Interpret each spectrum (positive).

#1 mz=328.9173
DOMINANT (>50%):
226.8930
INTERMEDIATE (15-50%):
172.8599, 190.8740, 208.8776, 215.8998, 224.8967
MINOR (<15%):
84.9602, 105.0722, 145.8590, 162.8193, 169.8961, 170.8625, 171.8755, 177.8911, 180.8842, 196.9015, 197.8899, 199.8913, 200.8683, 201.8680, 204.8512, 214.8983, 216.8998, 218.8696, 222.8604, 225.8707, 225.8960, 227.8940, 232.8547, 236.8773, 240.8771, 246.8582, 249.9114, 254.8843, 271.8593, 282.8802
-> Likely inorganic or metal-containing ion. A better scan would help confirm this. (p = 0.72). RT = 825 s

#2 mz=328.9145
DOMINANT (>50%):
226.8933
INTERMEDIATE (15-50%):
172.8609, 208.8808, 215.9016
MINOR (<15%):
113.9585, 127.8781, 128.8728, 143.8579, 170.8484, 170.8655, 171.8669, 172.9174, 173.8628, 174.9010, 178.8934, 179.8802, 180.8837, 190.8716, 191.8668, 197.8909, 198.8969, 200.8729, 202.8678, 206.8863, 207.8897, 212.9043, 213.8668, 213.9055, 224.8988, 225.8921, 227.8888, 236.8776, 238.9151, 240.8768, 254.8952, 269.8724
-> Likely inorganic or metal-containing ion. (p = 0.80). RT = 828 s

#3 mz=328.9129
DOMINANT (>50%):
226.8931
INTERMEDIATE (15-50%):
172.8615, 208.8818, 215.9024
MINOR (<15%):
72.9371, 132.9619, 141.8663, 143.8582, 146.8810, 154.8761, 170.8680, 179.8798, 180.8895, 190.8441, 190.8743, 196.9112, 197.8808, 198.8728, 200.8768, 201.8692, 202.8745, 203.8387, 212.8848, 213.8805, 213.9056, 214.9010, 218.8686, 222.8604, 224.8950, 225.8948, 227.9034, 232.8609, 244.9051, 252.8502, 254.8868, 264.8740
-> Likely inorganic or metal-containing ion. (p = 0.80). RT = 829 s

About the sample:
Organism: Mus musculus
MS platform: maXis
Preparation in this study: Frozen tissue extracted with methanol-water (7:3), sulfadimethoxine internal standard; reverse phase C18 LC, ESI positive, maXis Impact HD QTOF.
This injection: health: healthy; background: antibiotic treated (ampicillin, vancomycin, neomycin, metronidazole); extract: methanol-water (7:3); method: C18 reverse phase, ESI positive, maXis Impact HD; treatment: gavage of phenylalanocholic, leucocholic and tyrosocholic acid mix; material: esophagus
Data set: Antibiotic Mice All Tissue
Accession: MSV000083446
